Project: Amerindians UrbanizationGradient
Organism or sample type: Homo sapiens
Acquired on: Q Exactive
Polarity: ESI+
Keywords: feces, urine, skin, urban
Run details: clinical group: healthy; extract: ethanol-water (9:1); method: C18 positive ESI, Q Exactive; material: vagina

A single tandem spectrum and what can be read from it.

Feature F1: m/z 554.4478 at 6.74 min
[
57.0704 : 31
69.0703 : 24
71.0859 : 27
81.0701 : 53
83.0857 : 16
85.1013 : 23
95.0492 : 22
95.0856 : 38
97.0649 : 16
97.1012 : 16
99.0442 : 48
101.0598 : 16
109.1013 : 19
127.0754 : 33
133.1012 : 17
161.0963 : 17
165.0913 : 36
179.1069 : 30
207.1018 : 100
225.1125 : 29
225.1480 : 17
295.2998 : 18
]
By mass alone: 95.0856 C7H11+, 81.0701 C6H9+, 71.0859 C5H11+, 69.0703 C5H9+, 57.0704 C4H9+.
